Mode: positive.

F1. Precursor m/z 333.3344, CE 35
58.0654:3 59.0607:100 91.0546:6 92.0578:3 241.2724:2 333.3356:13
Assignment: Composition C23H42N+; not identified further. What was isolated is the M+1 isotope of that ion. tR 2.8 min.

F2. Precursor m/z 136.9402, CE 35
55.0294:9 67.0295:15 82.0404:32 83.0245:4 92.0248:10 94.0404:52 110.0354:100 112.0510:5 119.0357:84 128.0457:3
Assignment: No confident formula. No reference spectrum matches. The spectrum may be mixed. tR 2.8 min.

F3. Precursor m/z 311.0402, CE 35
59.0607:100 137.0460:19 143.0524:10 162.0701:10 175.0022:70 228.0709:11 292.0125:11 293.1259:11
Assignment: Composition C10H8KN8O2+; not identified further. Another ion of the same compound would help confirm this. tR 2.8 min.

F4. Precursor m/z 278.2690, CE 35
57.0702:29[C4H9+] 59.0495:100[C3H7O+] 71.0860:33[C5H11+] 85.1016:22[C6H13+ loss of C9H23NO3] 96.0447:6 103.0758:66[C5H11O2+ loss of C10H25NO] 112.8961:4 121.0862:15[C5H13O3+ loss of C10H23N] 138.0554:21 139.0587:7 140.0601:7 149.0239:4 219.0571:5 246.7938:4
Assignment: Tentatively 1-[2-(2-methoxyethoxy)ethoxy]decane, CCCCCCCCCCOCCOCCOC or a related isomer (C15H32O3, [M+NH4]+). (p = 0.51). tR 2.8 min.
Chance of each structure for C15H32O3 [M+NH4]+: 1-[2-(2-methoxyethoxy)ethoxy]decane, CCCCCCCCCCOCCOCCOC: 0.51; 2-(1-decoxypropan-2-yloxy)ethanol, CCCCCCCCCCOCC(C)OCCO: 0.04; none of these: 0.45

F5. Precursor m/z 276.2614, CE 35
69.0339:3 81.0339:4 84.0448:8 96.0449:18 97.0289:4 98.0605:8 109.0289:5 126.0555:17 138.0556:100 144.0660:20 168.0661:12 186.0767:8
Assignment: Tentative composition C16H35O3+. What was isolated is the M+1 isotope of that ion. The spectrum may be mixed. tR 2.8 min.

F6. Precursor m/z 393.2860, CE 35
57.0702:4[C4H9+] 94.1227:2 112.8959:9 131.9453:2 148.0833:2 165.7922:2 209.1292:4 229.7516:2 259.9705:3 275.1768:3 293.1876:4 302.1871:7 376.2606:100[C21H34N3O3+ loss of NH3]
Assignment: Tentatively CC(C)(C)C(=O)Nc1cc(NC(=O)C(C)(C)C)cc(NC(=O)C(C)(C)C)c1 or a related isomer (C21H33N3O3, [M+NH4]+). Class: Benzene and substituted derivatives. (p = 0.51). tR 2.8 min.
Chance of each structure for C21H33N3O3 [M+NH4]+: CC(C)(C)C(=O)Nc1cc(NC(=O)C(C)(C)C)cc(NC(=O)C(C)(C)C)c1: 0.36; none of these: 0.64

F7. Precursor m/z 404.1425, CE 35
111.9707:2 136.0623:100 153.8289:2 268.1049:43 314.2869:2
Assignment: No confident formula. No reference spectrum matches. tR 2.8 min.

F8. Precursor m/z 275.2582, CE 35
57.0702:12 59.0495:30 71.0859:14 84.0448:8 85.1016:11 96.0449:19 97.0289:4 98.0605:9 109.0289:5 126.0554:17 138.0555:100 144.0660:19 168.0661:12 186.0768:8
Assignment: C16H35O3+; most likely C16H34O3 as [M+H]+. No structure assigned. Some main peaks are unassigned, so the spectrum may be mixed. tR 2.8 min.

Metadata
Organism or sample type: Vibrio cholerae
Instrument: Thermo Fusion Orbitrap
Sample metadata: material: bacterial cells; method: hilic pos; strain: N16961 background
Data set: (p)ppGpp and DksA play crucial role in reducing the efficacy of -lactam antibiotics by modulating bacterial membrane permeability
